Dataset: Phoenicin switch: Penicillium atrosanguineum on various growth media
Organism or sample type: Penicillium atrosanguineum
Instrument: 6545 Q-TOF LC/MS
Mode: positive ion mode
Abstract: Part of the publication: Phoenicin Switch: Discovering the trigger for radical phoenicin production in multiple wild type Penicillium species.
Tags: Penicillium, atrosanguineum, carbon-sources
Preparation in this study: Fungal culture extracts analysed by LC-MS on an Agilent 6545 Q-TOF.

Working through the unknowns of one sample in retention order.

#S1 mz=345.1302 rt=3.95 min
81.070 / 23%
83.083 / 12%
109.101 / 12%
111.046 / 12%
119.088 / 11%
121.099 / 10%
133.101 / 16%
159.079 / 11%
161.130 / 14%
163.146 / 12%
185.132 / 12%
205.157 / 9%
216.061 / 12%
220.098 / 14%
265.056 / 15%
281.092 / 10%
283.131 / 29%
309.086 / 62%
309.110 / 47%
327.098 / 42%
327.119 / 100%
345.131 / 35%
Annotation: Best ion formula, uncertain: C17H22NaO6+.
Assigned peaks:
  81.070 C6H9+
  109.101 C8H13+
  133.101 C10H13+
  159.079 C11H11O+
  185.132 C14H17+
  283.131 C16H20NaO3+
  327.119 C17H20NaO5+
  345.131 C17H22NaO6+ precursor

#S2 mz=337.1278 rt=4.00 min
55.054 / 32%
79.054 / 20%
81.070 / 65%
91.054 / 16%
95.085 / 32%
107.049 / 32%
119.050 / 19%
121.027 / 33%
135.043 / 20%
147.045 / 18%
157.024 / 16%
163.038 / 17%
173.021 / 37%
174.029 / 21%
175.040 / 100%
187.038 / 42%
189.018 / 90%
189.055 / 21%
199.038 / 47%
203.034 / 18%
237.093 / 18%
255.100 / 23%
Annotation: Likely formula C17H20O7 ([M+H]+, ion C17H21O7+).
Assigned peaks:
  55.054 C4H7+
  79.054 C6H7+
  81.070 C6H9+
  91.054 C7H7+
  95.085 C7H11+
  107.049 C7H7O+
  119.050 C8H7O+
  121.027 C7H5O2+
  135.043 C8H7O2+
  147.045 C9H7O2+
  163.038 C9H7O3+
  187.038 C11H7O3+
  189.055 C11H9O3+
  203.034 C11H7O4+
  255.100 C16H15O3+

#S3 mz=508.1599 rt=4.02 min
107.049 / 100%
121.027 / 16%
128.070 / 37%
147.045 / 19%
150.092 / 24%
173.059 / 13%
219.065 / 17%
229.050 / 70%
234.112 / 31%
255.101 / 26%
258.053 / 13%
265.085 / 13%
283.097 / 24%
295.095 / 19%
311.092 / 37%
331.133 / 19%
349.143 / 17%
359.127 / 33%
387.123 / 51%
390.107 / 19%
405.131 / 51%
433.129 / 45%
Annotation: Best ion formula, uncertain: C27H26NO9+.
Assigned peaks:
  107.049 C7H7O+
  121.027 C7H5O2+
  128.070 C6H10NO2+
  147.045 C9H7O2+
  150.092 C9H12NO+
  173.059 C11H9O2+
  219.065 C12H11O4+
  229.050 C13H9O4+
  234.112 C13H16NO3+
  255.101 C16H15O3+
  265.085 C17H13O3+
  283.097 C17H15O4+
  295.095 C18H15O4+
  311.092 C18H15O5+
  331.133 C22H19O3+
  349.143 C22H21O4+
  359.127 C23H19O4+
  387.123 C24H19O5+
  390.107 C23H18O6+•
  405.131 C24H21O6+
  433.129 C25H21O7+

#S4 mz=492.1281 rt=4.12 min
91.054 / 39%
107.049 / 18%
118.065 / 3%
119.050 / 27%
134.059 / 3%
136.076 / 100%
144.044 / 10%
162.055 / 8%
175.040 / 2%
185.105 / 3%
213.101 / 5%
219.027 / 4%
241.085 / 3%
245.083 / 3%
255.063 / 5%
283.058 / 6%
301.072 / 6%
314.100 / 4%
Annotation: Best ion formula, uncertain: C26H22NO9+.
Assigned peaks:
  91.054 C7H7+
  107.049 C7H7O+
  119.050 C8H7O+
  136.076 C8H10NO+
  144.044 C9H6NO+
  162.055 C9H8NO2+
  219.027 C11H7O5+
  255.063 C15H11O4+
  283.058 C16H11O5+
  314.100 C17H16NO5+

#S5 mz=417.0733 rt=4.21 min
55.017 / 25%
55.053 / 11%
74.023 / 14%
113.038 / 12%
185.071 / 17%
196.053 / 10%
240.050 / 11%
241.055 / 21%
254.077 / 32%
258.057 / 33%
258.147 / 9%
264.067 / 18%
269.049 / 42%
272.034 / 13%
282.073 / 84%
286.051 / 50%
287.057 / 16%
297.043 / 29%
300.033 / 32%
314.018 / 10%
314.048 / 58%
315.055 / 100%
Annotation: Ranked ion formulas (unconfirmed): C19H17N2O7S+, score 0.11. Low-mass fragments fit 113.038 C9H5+, 74.023 C2H4NO2+, 55.017 C3H3O+.

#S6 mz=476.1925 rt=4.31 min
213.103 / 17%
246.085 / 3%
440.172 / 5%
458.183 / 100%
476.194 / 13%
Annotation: Likely formula C25H25N5O5 ([M+H]+, ion C25H26N5O5+).
Candidates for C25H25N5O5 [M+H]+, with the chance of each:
  CC1(C)NC2N(C1=O)c1ccccc1C2(O)CC1C(=O)NC(C)(O)c2nc3ccccc3c(=O)n21 (in silico) (0.17)
  something else (0.83)
Assigned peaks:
  213.103 C13H13N2O+
  440.172 C25H22N5O3+
  458.183 C25H24N5O4+
  476.194 C25H26N5O5+ precursor

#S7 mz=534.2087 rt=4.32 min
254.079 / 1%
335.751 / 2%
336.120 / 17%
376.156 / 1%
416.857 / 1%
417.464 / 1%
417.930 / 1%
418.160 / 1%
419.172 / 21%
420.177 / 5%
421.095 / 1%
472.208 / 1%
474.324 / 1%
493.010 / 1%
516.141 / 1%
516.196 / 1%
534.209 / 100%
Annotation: Likely formula C28H33NO8 ([M+Na]+, ion C28H33NNaO8+).
Assigned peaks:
  336.120 C18H19NNaO4+
  376.156 C23H22NO4+
  418.160 C23H25NNaO5+
  472.208 C27H31NNaO5+
  516.196 C28H31NNaO7+
  534.209 C28H33NNaO8+ precursor

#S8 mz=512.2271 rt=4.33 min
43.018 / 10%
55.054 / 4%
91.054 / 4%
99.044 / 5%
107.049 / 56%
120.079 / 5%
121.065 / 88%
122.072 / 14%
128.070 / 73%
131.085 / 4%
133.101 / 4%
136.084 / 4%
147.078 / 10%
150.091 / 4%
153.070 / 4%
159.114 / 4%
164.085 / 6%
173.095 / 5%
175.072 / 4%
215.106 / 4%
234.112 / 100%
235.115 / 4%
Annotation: Best ion formula, uncertain: C28H34NO8+.
Assigned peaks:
  43.018 C2H3O+
  55.054 C4H7+
  91.054 C7H7+
  99.044 C5H7O2+
  107.049 C7H7O+
  121.065 C8H9O+
  122.072 C8H10O+•
  128.070 C6H10NO2+
  150.091 C9H12NO+
  153.070 C12H9+
  173.095 C12H13O+
  234.112 C13H16NO3+

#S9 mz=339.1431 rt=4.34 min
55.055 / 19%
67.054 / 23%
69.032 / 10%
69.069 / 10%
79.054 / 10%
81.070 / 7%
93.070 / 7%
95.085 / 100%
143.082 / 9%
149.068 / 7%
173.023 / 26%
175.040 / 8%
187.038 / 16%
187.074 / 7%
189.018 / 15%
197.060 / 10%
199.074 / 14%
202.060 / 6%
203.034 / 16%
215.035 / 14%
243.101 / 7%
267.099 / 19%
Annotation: Likely formula C17H22O7 ([M+H]+, ion C17H23O7+).
Assigned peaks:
  55.055 C4H7+
  67.054 C5H7+
  79.054 C6H7+
  81.070 C6H9+
  93.070 C7H9+
  95.085 C7H11+
  187.074 C12H11O2+
  243.101 C15H15O3+

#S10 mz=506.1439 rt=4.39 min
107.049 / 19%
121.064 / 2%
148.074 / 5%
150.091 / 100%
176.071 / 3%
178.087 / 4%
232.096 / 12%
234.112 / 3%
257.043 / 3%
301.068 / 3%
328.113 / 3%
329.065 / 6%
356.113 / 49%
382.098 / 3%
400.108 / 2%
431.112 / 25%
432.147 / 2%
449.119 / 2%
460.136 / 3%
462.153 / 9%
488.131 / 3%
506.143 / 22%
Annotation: Best ion formula, uncertain: C27H24NO9+.
Assigned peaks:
  107.049 C7H7O+
  148.074 C9H10NO+
  150.091 C9H12NO+
  232.096 C13H14NO3+
  329.065 C17H13O7+
  356.113 C19H18NO6+
  431.112 C25H19O7+
  462.153 C26H24NO7+
  506.143 C27H24NO9+ precursor

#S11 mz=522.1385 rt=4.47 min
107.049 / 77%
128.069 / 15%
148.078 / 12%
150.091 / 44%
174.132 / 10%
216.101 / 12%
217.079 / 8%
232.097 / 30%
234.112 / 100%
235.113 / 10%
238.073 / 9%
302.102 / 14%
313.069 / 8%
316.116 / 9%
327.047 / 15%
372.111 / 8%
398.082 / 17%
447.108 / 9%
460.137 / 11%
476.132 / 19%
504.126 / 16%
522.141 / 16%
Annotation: Ranked ion formulas (unconfirmed): C19H28N3O12S+, score 0.10; C22H29NNaO10S+, score 0.09. Losses from the precursor: H2O to 504.126, CH2O2 to 476.132. Low-mass fragments fit 107.049 C7H7O+.

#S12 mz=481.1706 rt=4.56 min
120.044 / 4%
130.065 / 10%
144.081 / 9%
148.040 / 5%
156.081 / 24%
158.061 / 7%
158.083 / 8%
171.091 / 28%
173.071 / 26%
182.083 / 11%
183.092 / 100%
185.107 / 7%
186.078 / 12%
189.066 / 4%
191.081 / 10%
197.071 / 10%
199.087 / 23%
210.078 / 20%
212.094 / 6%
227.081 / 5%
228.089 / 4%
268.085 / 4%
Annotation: Likely calcium adduct ion: CaC14H36N3O10Cl+.

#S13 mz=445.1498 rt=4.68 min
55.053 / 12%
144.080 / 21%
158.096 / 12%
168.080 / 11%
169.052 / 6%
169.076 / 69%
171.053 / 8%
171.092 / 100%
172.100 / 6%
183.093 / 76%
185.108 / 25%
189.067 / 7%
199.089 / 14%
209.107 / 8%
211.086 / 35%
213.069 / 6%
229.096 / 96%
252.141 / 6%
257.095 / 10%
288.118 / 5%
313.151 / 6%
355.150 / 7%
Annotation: Likely formula C24H20N4O5 ([M+H]+, ion C24H21N4O5+).
Candidates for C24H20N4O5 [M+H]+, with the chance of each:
  CC(=O)N1C(C)C(=O)N2c3ccccc3C3(CC(n4cnc5ccccc5c4=O)C(=O)O3)C21 (0.10)
  CC(=O)c1nc2ccccc2c(=O)n1C1CC2(OC1=O)c1ccccc1N1C(=O)C(C)NC12 (in silico) (0.07)
  something else (0.83)
Assigned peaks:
  55.053 C4H7+
  144.080 C10H10N+
  158.096 C11H12N+
  168.080 C12H10N+
  169.076 C11H9N2+
  171.092 C11H11N2+
  185.108 C12H13N2+
  209.107 C14H13N2+
  211.086 C13H11N2O+
  213.069 C17H9+
  229.096 C13H13N2O2+
  257.095 C19H13O+

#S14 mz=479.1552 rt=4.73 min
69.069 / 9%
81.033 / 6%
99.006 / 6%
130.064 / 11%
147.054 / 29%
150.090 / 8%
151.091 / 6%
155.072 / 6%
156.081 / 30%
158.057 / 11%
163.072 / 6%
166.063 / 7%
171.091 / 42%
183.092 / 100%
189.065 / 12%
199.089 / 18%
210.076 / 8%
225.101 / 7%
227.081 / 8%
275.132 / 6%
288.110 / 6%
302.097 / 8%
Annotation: Best ion formula, uncertain: C24H23N4O7+.
Assigned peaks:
  69.069 C5H9+
  81.033 C5H5O+
  130.064 C9H8N+
  147.054 C8H7N2O+
  150.090 C9H12NO+
  156.081 C11H10N+
  163.072 C5H11N2O4+
  171.091 C11H11N2+
  183.092 C12H11N2+
  189.065 C10H9N2O2+
  210.076 C10H12NO4+
  225.101 C14H13N2O+
  227.081 C13H11N2O2+

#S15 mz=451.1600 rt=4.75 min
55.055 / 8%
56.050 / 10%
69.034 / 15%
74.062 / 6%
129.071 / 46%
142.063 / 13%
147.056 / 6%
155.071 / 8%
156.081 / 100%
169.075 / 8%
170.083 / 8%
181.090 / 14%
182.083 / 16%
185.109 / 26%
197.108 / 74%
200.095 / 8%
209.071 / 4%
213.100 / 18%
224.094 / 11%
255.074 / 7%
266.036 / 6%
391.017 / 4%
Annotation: Tentatively CC1(C)C(=O)N2c3ccccc3C(O)(CC(C(=O)O)n3cnc4ccccc4c3=O)C2N1O or a related isomer (C23H22N4O6, [M+H]+). Class: Diazanaphthalenes.
Candidates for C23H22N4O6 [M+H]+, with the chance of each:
  CC1(C)C(=O)N2c3ccccc3C(O)(CC(C(=O)O)n3cnc4ccccc4c3=O)C2N1O (0.33)
  something else (0.67)
Assigned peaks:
  55.055 C4H7+
  56.050 C3H6N+
  69.034 C4H5O+
  147.056 C8H7N2O+
  156.081 C11H10N+
  169.075 C11H9N2+
  182.083 C12H10N2+•
  209.071 C13H9N2O+
  213.100 C10H15NO4+•
  224.094 C14H12N2O+•
  255.074 C14H11N2O3+

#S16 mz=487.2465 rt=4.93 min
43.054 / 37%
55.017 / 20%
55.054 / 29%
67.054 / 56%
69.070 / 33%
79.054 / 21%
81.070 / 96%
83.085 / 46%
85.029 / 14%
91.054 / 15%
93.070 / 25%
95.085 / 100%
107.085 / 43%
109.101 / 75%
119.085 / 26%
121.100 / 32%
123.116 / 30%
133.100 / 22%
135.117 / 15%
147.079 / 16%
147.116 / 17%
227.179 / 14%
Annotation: Ranked ion formulas (unconfirmed): C31H35O5+, score 0.32. Low-mass fragments fit 147.116 C11H15+, 135.117 C10H15+, 133.100 C10H13+, 123.116 C9H15+, 121.100 C9H13+, 119.085 C9H11+, 109.101 C8H13+, 107.085 C8H11+, 95.085 C7H11+, 93.070 C7H9+, 91.054 C7H7+, 85.029 C4H5O2+, 83.085 C6H11+, 81.070 C6H9+, 79.054 C6H7+, 69.070 C5H9+, 67.054 C5H7+, 55.054 C4H7+, 55.017 C3H3O+, 43.054 C3H7+. Commonly read as 91.054 (benzyl or tropylium), though other structures fit.

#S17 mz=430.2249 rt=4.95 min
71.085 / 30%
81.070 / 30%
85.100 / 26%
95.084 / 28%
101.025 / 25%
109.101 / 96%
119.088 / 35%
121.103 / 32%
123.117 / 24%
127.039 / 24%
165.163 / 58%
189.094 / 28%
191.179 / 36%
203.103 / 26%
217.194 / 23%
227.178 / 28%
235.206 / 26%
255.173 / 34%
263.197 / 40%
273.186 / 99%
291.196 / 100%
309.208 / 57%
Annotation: Likely formula C21H35NO6S ([M+H]+, ion C21H36NO6S+).
Assigned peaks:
  71.085 C5H11+
  81.070 C6H9+
  95.084 C7H11+
  109.101 C8H13+
  119.088 C6H15S+
  123.117 C9H15+
  127.039 C6H7O3+
  165.163 C12H21+
  189.094 C9H17O2S+
  191.179 C14H23+
  217.194 C16H25+
  227.178 C17H23+
  235.206 C16H27O+
  255.173 C18H23O+
  273.186 C18H25O2+
  291.196 C18H27O3+
  309.208 C15H33O4S+

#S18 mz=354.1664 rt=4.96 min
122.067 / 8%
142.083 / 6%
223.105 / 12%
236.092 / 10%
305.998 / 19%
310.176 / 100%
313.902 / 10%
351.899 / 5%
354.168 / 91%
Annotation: Best ion formula, uncertain: C19H25NNaO4+. This scan alone may not settle the call.
Assigned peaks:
  142.083 C5H13NNaO2+
  236.092 C12H14NO4+
  310.176 C18H25NNaO2+
  354.168 C19H25NNaO4+ precursor

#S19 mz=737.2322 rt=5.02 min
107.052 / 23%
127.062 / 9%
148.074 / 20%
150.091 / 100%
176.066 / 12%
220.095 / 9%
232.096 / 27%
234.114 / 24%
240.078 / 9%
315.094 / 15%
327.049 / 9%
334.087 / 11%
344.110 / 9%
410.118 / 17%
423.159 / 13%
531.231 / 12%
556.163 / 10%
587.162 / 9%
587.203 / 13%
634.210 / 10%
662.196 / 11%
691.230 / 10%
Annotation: Ranked ion formulas (unconfirmed): C40H37N2O12+, score 0.13. Low-mass fragments fit 150.091 C9H12NO+.

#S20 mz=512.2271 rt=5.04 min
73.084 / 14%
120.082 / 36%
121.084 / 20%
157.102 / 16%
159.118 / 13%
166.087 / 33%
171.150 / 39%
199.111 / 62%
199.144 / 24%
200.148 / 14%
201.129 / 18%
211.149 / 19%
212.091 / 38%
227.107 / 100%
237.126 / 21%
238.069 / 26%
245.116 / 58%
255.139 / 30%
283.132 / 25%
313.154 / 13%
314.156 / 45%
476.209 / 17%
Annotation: Likely formula C28H33NO8 ([M+H]+, ion C28H34NO8+).
Assigned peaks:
  157.102 C12H13+
  166.087 C9H12NO2+
  199.111 C14H15O+
  211.149 C16H19+
  212.091 C10H14NO4+
  227.107 C15H15O2+
  237.126 C17H17O+
  238.069 C11H12NO5+
  245.116 C15H17O3+
  255.139 C17H19O2+
  283.132 C18H19O3+
  476.209 C28H30NO6+

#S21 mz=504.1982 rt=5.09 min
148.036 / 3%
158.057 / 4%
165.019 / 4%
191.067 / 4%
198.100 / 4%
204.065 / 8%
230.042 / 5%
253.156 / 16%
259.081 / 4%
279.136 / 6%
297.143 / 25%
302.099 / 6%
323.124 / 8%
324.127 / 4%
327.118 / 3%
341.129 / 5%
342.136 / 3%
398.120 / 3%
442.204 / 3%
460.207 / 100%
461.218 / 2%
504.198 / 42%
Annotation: Likely formula C27H31NO7 ([M+Na]+, ion C27H31NNaO7+). Class: Carboxylic acids and derivatives.
Assigned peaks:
  158.057 C8H9NNaO+
  191.067 C9H12NaO3+
  204.065 C11H10NO3+
  230.042 C10H9NNaO4+
  253.156 C16H22NaO+
  259.081 C11H15O7+
  302.099 C14H17NNaO5+
  323.124 C18H20NaO4+
  460.207 C26H31NNaO5+
  504.198 C27H31NNaO7+ precursor

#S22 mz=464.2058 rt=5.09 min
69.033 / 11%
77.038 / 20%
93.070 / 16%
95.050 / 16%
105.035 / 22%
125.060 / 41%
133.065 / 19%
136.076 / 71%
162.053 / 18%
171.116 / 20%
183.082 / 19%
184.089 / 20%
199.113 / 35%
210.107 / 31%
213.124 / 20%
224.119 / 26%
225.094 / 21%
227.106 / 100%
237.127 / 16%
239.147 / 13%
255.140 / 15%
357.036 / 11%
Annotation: Likely formula C27H29NO6 ([M+H]+, ion C27H30NO6+).
Candidates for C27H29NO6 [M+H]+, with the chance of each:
  CCCOC(=O)c1ccc(NC(=O)COC(=O)C2C3CCC(C3)C2C(=O)c2ccccc2)cc1 (0.20)
  COc1ccc(C(NC(=O)COC(=O)COc2c(C)cccc2C)c2ccc(OC)cc2)cc1 (0.05)
  something else (0.75)
Assigned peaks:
  69.033 C4H5O+
  77.038 C6H5+
  93.070 C7H9+
  95.050 C6H7O+
  125.060 C7H9O2+
  133.065 C9H9O+
  136.076 C8H10NO+
  171.116 C13H15+
  224.119 C16H16O+•
  227.106 C15H15O2+
  237.127 C17H17O+
